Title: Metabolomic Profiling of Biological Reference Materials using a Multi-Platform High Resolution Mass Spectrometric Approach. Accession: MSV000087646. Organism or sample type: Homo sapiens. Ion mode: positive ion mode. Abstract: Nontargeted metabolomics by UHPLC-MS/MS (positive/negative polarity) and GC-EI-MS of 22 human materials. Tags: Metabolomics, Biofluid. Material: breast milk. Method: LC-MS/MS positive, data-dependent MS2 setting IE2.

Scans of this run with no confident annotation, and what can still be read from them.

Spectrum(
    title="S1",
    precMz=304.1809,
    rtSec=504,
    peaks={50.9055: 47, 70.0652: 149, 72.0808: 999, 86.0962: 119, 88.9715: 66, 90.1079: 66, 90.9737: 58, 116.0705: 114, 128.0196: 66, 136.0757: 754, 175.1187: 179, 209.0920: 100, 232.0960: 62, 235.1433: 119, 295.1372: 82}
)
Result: Low-mass fragments fit 86.0962 C5H12N+, 72.0808 C4H10N+, 70.0652 C4H8N+.

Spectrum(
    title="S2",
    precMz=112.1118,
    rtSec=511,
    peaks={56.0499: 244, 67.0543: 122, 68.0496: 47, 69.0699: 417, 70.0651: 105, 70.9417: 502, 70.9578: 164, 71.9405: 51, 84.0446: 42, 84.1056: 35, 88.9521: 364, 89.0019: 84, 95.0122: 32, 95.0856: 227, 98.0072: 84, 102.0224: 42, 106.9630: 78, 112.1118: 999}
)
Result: Ion formula C7H14N+; adduct and structure open.

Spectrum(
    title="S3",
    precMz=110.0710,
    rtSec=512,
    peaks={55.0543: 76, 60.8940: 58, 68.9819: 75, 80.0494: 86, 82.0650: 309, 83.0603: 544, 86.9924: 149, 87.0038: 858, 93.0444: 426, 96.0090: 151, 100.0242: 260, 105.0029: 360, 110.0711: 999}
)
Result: Ion formula probably C5H8N3+. This spectrum alone may not be enough to confirm it.

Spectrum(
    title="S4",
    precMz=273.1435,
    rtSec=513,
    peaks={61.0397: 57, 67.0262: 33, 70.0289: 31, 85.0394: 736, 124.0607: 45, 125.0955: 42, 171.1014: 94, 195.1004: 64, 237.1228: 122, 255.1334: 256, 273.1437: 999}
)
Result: Ion formula probably C12H21N2O5+. This scan alone may not settle the call.
Peak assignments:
  m/z 273.1437 C12H21N2O5+ (precursor)
  m/z 255.1334 C12H19N2O4+ loss of H2O
  m/z 237.1228 C12H17N2O3+ loss of 2 H2O
  m/z 195.1004 C11H15O3+ loss of CH6N2O2
  m/z 171.1014 C9H15O3+ loss of C3H6N2O2
  m/z 125.0955 C8H13O+ loss of C4H8N2O4
  m/z 124.0607 C3H10NO4+ loss of C9H11NO
  m/z 85.0394 C3H5N2O+ loss of C9H16O4
  m/z 70.0289 C3H4NO+

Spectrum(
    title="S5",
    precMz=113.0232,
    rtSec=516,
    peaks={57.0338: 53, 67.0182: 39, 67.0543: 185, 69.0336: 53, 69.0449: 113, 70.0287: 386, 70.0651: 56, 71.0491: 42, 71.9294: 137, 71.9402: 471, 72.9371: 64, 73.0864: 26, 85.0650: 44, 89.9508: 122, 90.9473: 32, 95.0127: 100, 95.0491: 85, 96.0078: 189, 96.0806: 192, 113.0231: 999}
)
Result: Losses from the precursor: H2O to 95.0127, CO2 to 69.0336. Low-mass fragments fit 95.0127 C5H3O2+, 69.0336 C4H5O+, 67.0182 C4H3O+, 57.0338 C3H5O+.

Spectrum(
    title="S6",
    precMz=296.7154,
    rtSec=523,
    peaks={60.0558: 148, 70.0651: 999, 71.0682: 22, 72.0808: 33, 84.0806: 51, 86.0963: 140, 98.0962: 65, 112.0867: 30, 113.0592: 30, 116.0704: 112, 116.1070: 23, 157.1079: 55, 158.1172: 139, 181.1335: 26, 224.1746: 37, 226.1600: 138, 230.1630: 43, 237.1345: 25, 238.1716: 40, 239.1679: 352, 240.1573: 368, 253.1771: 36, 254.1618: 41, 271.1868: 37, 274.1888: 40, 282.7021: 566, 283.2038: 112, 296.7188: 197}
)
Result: Low-mass fragments fit 86.0963 C5H12N+, 84.0806 C5H10N+, 70.0651 C4H8N+.

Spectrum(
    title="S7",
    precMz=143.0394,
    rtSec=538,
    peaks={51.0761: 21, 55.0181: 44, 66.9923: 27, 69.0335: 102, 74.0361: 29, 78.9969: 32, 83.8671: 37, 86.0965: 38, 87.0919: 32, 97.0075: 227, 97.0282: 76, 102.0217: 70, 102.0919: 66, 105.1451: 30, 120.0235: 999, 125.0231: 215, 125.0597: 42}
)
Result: Low-mass fragments fit 69.0335 C4H5O+.

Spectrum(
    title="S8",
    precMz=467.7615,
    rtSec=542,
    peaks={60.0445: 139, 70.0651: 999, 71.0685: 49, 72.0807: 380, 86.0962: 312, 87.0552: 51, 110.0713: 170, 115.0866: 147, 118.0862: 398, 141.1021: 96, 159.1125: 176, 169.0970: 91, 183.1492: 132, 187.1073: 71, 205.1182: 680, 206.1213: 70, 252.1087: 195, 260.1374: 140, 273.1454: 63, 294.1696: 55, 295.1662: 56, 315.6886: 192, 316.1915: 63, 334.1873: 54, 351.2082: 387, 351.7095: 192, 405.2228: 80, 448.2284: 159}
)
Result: Low-mass fragments fit 169.0970 C8H13N2O2+, 159.1125 C7H15N2O2+, 141.1021 C7H13N2O+, 118.0862 C5H12NO2+, 115.0866 C5H11N2O+, 110.0713 C5H8N3+, 87.0552 C3H7N2O+, 86.0962 C5H12N+, 72.0807 C4H10N+, 70.0651 C4H8N+, 60.0445 C2H6NO+.

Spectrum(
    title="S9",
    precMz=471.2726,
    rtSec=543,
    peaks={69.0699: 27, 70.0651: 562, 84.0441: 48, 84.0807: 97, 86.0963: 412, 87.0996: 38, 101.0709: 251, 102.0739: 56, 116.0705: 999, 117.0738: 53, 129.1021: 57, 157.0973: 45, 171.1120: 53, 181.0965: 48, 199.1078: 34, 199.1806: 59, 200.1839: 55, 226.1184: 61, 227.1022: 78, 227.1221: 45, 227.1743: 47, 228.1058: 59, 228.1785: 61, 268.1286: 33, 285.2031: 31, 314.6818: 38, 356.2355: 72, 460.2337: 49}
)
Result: Low-mass fragments fit 129.1021 C6H13N2O+, 116.0705 C5H10NO2+, 101.0709 C4H9N2O+, 86.0963 C5H12N+, 84.0807 C5H10N+, 70.0651 C4H8N+.

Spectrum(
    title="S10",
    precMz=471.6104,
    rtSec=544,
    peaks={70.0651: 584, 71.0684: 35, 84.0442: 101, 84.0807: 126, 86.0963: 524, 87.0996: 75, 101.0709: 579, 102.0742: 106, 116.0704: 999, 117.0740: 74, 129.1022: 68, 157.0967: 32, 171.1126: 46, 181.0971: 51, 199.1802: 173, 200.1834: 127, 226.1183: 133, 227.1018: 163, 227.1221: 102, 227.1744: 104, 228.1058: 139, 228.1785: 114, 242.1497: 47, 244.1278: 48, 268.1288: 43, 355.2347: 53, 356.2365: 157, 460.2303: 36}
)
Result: Low-mass fragments fit 129.1022 C6H13N2O+, 116.0704 C5H10NO2+, 101.0709 C4H9N2O+, 86.0963 C5H12N+, 84.0807 C5H10N+, 84.0442 C4H6NO+, 70.0651 C4H8N+.

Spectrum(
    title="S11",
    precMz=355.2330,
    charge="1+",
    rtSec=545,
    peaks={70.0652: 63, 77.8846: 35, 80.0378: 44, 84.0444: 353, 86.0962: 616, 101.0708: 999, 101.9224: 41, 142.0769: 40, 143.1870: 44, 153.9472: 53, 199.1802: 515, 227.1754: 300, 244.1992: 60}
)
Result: Ion formula probably C17H31N4O4+.
Peak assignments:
  m/z 227.1754 C12H23N2O2+ loss of C5H8N2O2
  m/z 199.1802 C11H23N2O+ loss of C6H8N2O3
  m/z 101.0708 C4H9N2O+
  m/z 86.0962 C5H12N+
  m/z 84.0444 C4H6NO+
  m/z 70.0652 C4H8N+

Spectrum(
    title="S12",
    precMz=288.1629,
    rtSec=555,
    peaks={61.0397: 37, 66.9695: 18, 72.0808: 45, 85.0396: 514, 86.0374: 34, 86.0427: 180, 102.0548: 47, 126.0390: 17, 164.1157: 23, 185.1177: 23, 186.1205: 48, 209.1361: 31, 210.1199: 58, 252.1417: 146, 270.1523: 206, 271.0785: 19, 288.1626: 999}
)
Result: Losses from the precursor: H2O to 270.1523, 2 H2O to 252.1417. Low-mass fragments fit 102.0548 C4H8NO2+, 85.0396 C3H5N2O+, 72.0808 C4H10N+.

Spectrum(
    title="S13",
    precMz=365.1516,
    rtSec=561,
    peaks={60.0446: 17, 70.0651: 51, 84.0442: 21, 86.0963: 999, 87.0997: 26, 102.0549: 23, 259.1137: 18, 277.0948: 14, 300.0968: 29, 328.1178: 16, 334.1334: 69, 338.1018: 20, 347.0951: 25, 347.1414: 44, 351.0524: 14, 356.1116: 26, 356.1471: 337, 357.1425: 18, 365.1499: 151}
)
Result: Low-mass fragments fit 86.0963 C5H12N+, 70.0651 C4H8N+.

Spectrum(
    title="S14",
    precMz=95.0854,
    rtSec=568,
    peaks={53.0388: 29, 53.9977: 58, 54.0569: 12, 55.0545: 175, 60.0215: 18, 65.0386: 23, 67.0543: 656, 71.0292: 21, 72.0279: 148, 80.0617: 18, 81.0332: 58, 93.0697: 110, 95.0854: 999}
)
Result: Ion formula probably C7H11+. Possibly formed in the source.
Peak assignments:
  m/z 95.0854 C7H11+ (precursor)
  m/z 67.0543 C5H7+ loss of C2H4
  m/z 55.0545 C4H7+ loss of C3H4
  m/z 53.0388 C4H5+ loss of C3H6

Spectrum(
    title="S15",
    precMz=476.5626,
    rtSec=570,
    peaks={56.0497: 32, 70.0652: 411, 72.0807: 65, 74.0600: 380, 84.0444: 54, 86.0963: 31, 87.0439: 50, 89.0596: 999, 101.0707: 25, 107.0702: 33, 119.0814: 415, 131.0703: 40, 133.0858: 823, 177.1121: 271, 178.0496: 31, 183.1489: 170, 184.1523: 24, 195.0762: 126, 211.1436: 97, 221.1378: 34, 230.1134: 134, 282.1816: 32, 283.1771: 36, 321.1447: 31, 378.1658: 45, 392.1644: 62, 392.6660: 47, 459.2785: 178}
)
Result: Low-mass fragments fit 133.0858 C6H13O3+, 119.0814 C4H11N2O2+, 89.0596 C4H9O2+, 87.0439 C4H7O2+, 84.0444 C4H6NO+, 74.0600 C3H8NO+, 72.0807 C4H10N+, 70.0652 C4H8N+.
